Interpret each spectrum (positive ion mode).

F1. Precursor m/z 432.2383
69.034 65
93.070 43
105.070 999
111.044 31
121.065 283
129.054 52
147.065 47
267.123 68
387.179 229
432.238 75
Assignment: Tentative composition C24H34NO6+. (p = 0.85). It comes off at 3.4 min.
Annotated peaks: 69.034 C4H5O+; 93.070 C7H9+; 105.070 C8H9+; 121.065 C8H9O+; 129.054 C6H9O3+; 147.065 C6H11O4+; 267.123 C14H19O5+ loss of C10H15NO; 387.179 C22H27O6+ loss of C2H7N; 432.238 C24H34NO6+ (precursor)

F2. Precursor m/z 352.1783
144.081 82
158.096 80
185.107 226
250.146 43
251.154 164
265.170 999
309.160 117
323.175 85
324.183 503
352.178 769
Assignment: Tentative formulas, best first: C18H27ClN3O2+, score 0.13. Losses from the precursor: CO to 324.183. Fragments with one fitting formula: 158.096 C11H12N+, 144.081 C10H10N+. It comes off at 3.4 min.

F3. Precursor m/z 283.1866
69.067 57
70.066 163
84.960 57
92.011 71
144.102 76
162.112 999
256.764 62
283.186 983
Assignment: Likely Bis-tris propane, OCC(CO)(CO)NCCCNC(CO)(CO)CO (C11H26N2O6, [M+H]+). Likely class: Organonitrogen compounds. (p = 0.72). It comes off at 3.4 min.
Annotated peaks: 70.066 C4H8N+; 144.102 C7H14NO2+ loss of C4H13NO4; 162.112 C7H16NO3+ loss of C4H11NO3; 283.186 C11H27N2O6+ (precursor)
Possible structures for C11H26N2O6 [M+H]+ (probability): Bis-tris propane, OCC(CO)(CO)NCCCNC(CO)(CO)CO (0.72); none of these (0.28)

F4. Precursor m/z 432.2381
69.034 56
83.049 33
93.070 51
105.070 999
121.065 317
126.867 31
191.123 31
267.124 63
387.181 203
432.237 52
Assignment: Tentative composition C24H34NO6+. (p = 0.85). It comes off at 3.4 min.
Annotated peaks: 69.034 C4H5O+; 93.070 C7H9+; 105.070 C8H9+; 121.065 C8H9O+; 267.124 C14H19O5+ loss of C10H15NO; 387.181 C22H27O6+ loss of C2H7N; 432.237 C24H34NO6+ (precursor)

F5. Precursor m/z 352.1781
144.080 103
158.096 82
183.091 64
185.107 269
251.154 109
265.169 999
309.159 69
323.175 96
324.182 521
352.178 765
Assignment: Losses from the precursor: CO to 324.182. Fragments with one fitting formula: 158.096 C11H12N+, 144.080 C10H10N+. It comes off at 3.5 min.

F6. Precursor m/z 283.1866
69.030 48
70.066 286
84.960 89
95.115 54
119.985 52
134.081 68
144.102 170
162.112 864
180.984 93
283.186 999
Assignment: Likely Bis-tris propane, OCC(CO)(CO)NCCCNC(CO)(CO)CO (C11H26N2O6, [M+H]+). (p = 0.71). It comes off at 3.5 min.
Annotated peaks: 70.066 C4H8N+; 134.081 C5H12NO3+ loss of C6H15NO3; 144.102 C7H14NO2+ loss of C4H13NO4; 162.112 C7H16NO3+ loss of C4H11NO3; 283.186 C11H27N2O6+ (precursor)
Possible structures for C11H26N2O6 [M+H]+ (probability): Bis-tris propane, OCC(CO)(CO)NCCCNC(CO)(CO)CO (0.71); none of these (0.29)

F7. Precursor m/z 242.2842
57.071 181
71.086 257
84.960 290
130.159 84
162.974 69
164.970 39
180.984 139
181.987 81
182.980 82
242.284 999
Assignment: Composition C16H36N+; not identified further. It comes off at 3.5 min.

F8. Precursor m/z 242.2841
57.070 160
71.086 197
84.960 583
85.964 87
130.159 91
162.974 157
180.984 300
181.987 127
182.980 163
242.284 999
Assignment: Composition C16H36N+; not identified further. It comes off at 3.6 min.

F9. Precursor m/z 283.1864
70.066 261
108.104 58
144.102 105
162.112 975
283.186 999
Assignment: Likely Bis-tris propane, OCC(CO)(CO)NCCCNC(CO)(CO)CO (C11H26N2O6, [M+H]+). (p = 0.73). It comes off at 3.6 min.
Annotated peaks: 70.066 C4H8N+; 144.102 C7H14NO2+ loss of C4H13NO4; 162.112 C7H16NO3+ loss of C4H11NO3; 283.186 C11H27N2O6+ (precursor)
Possible structures for C11H26N2O6 [M+H]+ (probability): Bis-tris propane, OCC(CO)(CO)NCCCNC(CO)(CO)CO (0.73); none of these (0.27)

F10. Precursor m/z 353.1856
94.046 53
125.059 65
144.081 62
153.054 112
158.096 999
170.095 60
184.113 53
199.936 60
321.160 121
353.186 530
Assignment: Tentative composition C21H25N2O3+. (p = 0.82). It comes off at 3.6 min.
Annotated peaks: 125.059 C7H9O2+; 144.081 C10H10N+; 153.054 C8H9O3+; 158.096 C11H12N+ loss of C10H13NO3; 184.113 C13H14N+ loss of C8H11NO3; 321.160 C20H21N2O2+ loss of CH4O; 353.186 C21H25N2O3+ (precursor)
Possible structures for C21H24N2O3 [M+H]+ (probability): COC(=O)C1=COCC2CN3CCc4c([nH]c5cc(C)ccc45)C3CC12 (0.10); COc1ccc(CC(=O)NCc2ccc3c(c2)cc(C)n3C)cc1OC (0.03); none of these (0.87)

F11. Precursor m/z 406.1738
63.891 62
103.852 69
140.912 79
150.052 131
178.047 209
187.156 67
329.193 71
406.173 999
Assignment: Tentative composition C21H25N3NaO4+. This ion alone may not settle the call. It comes off at 3.7 min.

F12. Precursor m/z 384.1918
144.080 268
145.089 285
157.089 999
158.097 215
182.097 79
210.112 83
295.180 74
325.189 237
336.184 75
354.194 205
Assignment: C21H26N3O4+; most likely C21H25N3O4 as [M+H]+. No structure assigned. (p = 0.73). It comes off at 3.7 min.
Annotated peaks: 144.080 C10H10N+; 145.089 C10H11N+•; 157.089 C11H11N+•; 158.097 C11H12N+; 182.097 C13H12N+; 210.112 C11H16NO3+ loss of C10H10N2O; 295.180 C19H23N2O+ loss of C2H3NO3; 325.189 C20H25N2O2+ loss of CHNO2

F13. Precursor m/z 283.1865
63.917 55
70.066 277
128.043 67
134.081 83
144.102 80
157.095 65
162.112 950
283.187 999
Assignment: Likely Bis-tris propane, OCC(CO)(CO)NCCCNC(CO)(CO)CO (C11H26N2O6, [M+H]+). Likely class: Organonitrogen compounds. (p = 0.72). It comes off at 3.7 min.
Annotated peaks: 70.066 C4H8N+; 134.081 C5H12NO3+ loss of C6H15NO3; 144.102 C7H14NO2+ loss of C4H13NO4; 162.112 C7H16NO3+ loss of C4H11NO3; 283.187 C11H27N2O6+ (precursor)
Possible structures for C11H26N2O6 [M+H]+ (probability): Bis-tris propane, OCC(CO)(CO)NCCCNC(CO)(CO)CO (0.72); none of these (0.28)

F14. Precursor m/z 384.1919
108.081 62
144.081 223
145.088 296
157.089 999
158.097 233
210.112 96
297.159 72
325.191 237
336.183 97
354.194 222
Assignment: C21H26N3O4+; most likely C21H25N3O4 as [M+H]+. No structure assigned. (p = 0.73). It comes off at 3.7 min.
Annotated peaks: 108.081 C7H10N+; 144.081 C10H10N+; 145.088 C10H11N+•; 157.089 C11H11N+•; 158.097 C11H12N+; 210.112 C11H16NO3+ loss of C10H10N2O; 297.159 C18H21N2O2+ loss of C3H5NO2; 325.191 C20H25N2O2+ loss of CHNO2

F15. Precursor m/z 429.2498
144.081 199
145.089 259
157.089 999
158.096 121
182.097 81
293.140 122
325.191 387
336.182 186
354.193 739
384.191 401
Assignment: Tentative formulas, best first: C23H33N4O4+, score 0.17. Losses from the precursor: C2H7N to 384.191. Fragments with one fitting formula: 158.096 C11H12N+, 144.081 C10H10N+. It comes off at 3.7 min.

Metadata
Acquired on: LTQ Orbitrap
Preparation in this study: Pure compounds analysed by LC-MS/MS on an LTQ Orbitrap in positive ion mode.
Sample: run type: standard; material: pure plant-isolated natural compound; method: LTQ Orbitrap, positive mode
Title: MSMS-Chooser-[PF078-Stds-01]
Accession: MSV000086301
